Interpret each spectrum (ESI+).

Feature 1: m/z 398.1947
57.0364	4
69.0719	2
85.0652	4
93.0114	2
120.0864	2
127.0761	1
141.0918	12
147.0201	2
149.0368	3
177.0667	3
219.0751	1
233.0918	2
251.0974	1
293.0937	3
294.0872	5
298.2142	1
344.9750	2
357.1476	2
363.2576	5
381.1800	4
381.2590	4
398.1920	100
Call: The ion is C21H29NNaO5+. This ion alone may not settle the call. Retention 0.5 min.

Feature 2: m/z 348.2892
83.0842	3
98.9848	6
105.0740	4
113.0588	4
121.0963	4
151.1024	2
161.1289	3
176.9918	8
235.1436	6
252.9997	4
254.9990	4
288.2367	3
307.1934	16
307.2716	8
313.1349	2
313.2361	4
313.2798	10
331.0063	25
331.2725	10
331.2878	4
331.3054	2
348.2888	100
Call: Tentative composition C22H38NO2+. Retention 2.1 min.

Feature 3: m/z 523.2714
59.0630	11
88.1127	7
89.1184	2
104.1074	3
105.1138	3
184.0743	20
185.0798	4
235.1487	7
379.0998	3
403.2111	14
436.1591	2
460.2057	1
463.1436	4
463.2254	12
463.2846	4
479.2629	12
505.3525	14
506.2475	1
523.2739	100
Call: Low-mass fragments fit 105.1138 C3H13N4+, 104.1074 C5H14NO+, 88.1127 C5H14N+. Possible markers: 104.1074 (choline). Retention 2.6 min.

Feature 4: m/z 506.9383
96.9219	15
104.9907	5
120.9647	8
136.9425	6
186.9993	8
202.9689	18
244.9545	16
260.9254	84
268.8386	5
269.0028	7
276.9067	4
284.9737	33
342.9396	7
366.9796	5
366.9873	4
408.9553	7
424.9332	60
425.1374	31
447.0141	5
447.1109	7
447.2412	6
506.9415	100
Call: Likely inorganic or metal-containing ion. Retention 0.4 min.

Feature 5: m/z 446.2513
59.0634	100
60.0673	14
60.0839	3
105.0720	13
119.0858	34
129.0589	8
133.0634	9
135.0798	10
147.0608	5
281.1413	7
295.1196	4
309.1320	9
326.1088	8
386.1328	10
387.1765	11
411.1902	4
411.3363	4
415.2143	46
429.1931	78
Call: Losses from the precursor: C3H9N to 387.1765. Low-mass fragments fit 119.0858 C9H11+. Retention 0.6 min.

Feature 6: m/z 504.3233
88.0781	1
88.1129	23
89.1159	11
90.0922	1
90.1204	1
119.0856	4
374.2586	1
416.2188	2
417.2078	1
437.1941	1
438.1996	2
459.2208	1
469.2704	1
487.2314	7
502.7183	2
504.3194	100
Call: Low-mass fragments fit 119.0856 C9H11+, 88.1129 C5H14N+. Retention 0.6 min.

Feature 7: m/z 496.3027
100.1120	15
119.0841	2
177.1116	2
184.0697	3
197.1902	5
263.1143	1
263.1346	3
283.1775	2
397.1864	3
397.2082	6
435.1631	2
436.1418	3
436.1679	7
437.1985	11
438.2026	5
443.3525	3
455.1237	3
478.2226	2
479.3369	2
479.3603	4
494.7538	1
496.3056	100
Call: Low-mass fragments fit 100.1120 C6H14N+. Retention 1.0 min.

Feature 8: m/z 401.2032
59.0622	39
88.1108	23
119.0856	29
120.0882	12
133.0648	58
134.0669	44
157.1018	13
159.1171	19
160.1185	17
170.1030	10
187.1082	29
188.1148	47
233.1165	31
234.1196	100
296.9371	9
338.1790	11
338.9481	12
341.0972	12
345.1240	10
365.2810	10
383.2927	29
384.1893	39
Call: Low-mass fragments fit 170.1030 C6H12N5O+, 159.1171 C12H15+, 157.1018 C12H13+, 119.0856 C9H11+. Retention 1.0 min.

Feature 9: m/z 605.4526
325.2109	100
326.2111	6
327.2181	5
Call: Tentative formulas, best first: C35H61N2O6+ (79% of fragment height). Retention 2.0 min.

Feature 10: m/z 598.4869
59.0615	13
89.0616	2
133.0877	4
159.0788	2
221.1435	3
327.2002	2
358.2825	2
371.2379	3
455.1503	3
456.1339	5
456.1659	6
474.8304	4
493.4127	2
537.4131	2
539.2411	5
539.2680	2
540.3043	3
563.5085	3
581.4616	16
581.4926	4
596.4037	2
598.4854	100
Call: Losses from the precursor: NH3 to 581.4616. Low-mass fragments fit 59.0615 C2H7N2+. Retention 3.0 min.

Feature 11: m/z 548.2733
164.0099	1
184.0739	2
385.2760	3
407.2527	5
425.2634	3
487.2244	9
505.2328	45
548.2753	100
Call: A weak lead: LPE 22:6, C27H44NO7P, [M+Na]+. Retention 1.2 min.
Annotated peaks: 385.2760 C25H37O3+ (loss of C2H7NNaO4P); 487.2244 C25H37NaO6P+ (loss of C2H7NO); 505.2328 C25H39NaO7P+ (loss of C2H5N); 548.2753 C27H44NNaO7P+ precursor

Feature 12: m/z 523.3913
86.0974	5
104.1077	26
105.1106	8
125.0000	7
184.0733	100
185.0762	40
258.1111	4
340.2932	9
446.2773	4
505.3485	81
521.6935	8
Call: A weak lead: LPC O-18:2, C26H52NO6P, [M+NH4]+. Retention 1.8 min.
Annotated peaks: 86.0974 C5H12N+; 104.1077 C5H14NO+; 125.0000 C2H6O4P+; 184.0733 C5H15NO4P+

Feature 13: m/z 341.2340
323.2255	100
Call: Likely calcium adduct ion: CaC18H37O3+. Retention 3.3 min.

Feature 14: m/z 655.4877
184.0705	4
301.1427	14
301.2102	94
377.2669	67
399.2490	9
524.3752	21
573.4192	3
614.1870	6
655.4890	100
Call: Tentative formulas, best first: C36H67N2O8+ (78% of fragment height). Retention 2.3 min.

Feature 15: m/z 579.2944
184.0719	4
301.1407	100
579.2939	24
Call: Tentative composition C32H44NaO8+. This scan alone may not settle the call. Retention 3.2 min.
Annotated peaks: 301.1407 C16H22NaO4+; 579.2939 C32H44NaO8+ precursor

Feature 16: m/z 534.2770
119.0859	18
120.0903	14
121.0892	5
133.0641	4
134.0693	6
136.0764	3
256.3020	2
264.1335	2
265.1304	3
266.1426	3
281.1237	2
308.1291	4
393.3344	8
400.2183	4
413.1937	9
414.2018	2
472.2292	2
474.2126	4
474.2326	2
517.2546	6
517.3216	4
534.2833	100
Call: Low-mass fragments fit 136.0764 C8H10NO+, 119.0859 C9H11+. Retention 2.7 min.

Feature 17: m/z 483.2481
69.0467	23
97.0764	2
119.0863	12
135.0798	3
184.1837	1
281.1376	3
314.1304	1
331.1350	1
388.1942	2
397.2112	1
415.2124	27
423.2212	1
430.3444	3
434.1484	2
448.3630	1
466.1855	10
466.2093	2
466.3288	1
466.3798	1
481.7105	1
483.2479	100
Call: Low-mass fragments fit 119.0863 C9H11+, 97.0764 C5H9N2+. Retention 0.8 min.

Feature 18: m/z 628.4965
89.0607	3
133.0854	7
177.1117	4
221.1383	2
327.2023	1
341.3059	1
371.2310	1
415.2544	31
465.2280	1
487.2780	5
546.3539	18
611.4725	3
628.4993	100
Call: Likely formula C32H66O10 ([M+NH4]+, ion C32H70NO10+). Likely class: Organooxygen compounds. Retention 2.2 min.
Chance of each structure for C32H66O10 [M+NH4]+: 0.44 CCCCCCCCCCCCCCOCCOCCOCCOCCOCCOCCOCCOCCOCCO; 0.03 CCCCCCCCCCCCC(C)OCCOCCOCCOCCOCCOCCOCCOCCOCCO (in silico); 0.53 other
Annotated peaks: 89.0607 C4H9O2+; 133.0854 C6H13O3+; 177.1117 C8H17O4+; 221.1383 C10H21O5+; 415.2544 C18H39O10+; 611.4725 C32H67O10+ (loss of NH3); 628.4993 C32H70NO10+ precursor

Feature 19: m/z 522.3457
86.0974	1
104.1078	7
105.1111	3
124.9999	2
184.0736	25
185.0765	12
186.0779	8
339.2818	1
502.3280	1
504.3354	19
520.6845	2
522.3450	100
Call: Tentative composition C26H51NO7P+. What was isolated is the M+2 isotope of that ion. Retention 1.4 min.

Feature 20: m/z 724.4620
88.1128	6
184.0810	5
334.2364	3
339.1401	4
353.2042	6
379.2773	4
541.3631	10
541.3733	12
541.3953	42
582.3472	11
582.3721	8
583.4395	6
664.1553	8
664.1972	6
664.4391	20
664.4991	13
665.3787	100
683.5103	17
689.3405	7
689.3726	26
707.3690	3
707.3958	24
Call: Losses from the precursor: C2H4O2 to 664.4391. Low-mass fragments fit 88.1128 C5H14N+. Retention 3.3 min.

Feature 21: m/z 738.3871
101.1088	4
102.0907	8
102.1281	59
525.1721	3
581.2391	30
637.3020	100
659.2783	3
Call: Low-mass fragments fit 102.1281 C6H16N+. Tentative formulas, best first: C41H56NO11+ (88% of fragment height). Retention 2.7 min.

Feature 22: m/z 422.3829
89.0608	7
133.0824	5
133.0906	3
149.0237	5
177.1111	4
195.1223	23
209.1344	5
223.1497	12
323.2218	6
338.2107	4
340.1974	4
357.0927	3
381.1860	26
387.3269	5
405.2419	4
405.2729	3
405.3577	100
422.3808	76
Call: Losses from the precursor: NH3 to 405.3577. Low-mass fragments fit 89.0608 C4H9O2+. Retention 3.2 min.

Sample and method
Sample origin: Mus musculus
Strain: C57BL/6
Time: 16 weeks of age
Material: plasma
Treatment: high-fat diet plus streptozotocin
Data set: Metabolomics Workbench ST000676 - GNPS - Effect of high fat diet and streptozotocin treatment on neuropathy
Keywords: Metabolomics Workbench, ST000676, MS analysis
